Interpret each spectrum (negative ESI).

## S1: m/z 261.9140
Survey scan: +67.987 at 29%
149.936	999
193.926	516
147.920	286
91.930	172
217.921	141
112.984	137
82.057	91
Reads as inorganic or metal-containing ion. Confidence 0.80. Observed at 1634 s. Energy setting: 21.5.

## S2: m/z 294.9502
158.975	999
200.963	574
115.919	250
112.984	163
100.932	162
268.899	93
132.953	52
Reads as inorganic or metal-containing ion. Confidence 0.80. Observed at 1634 s. Energy setting: 21.5.

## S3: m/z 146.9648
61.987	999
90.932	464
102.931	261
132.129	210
Reads as inorganic or metal-containing ion. Confidence 0.65. The spectrum may be mixed. Observed at 1634 s. Energy setting: 21.5.

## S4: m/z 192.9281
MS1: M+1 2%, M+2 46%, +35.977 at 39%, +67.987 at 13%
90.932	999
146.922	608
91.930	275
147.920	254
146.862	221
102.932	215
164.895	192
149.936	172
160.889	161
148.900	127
Reads as inorganic or metal-containing ion. Confidence 0.80. Observed at 1633 s. Energy setting: 21.5.

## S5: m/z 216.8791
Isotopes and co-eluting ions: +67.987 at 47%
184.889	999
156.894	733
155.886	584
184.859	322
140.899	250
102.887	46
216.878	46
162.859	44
Reads as inorganic or metal-containing ion. Confidence 0.80. Observed at 1634 s. Energy setting: 21.5.

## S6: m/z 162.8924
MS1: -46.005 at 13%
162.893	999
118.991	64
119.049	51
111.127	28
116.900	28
Reads as inorganic or metal-containing ion. This scan alone may not settle the call. Confidence 0.78. Observed at 1633 s. Energy setting: 21.5.

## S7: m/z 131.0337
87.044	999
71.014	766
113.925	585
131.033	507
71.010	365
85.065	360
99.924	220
Neutral losses: CO2 to 87.044. No confident formula. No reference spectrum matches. The spectrum may be mixed. Observed at 1633 s. Energy setting: 21.5.

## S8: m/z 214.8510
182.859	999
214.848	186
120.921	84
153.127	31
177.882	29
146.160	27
Reads as inorganic or metal-containing ion. This scan alone may not settle the call. Confidence 0.78. The spectrum may be mixed. Observed at 1633 s. Energy setting: 21.5.

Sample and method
Sample origin: Solanum lycopersicum
Acquired on: Thermo Q Exactive Plus Orbitrap
Treatment: hypoxia (48 h waterlogging)
Method: C30 reversed phase, negative mode
Strain: Moneymaker
Extract: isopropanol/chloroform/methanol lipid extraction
Material: roots
Data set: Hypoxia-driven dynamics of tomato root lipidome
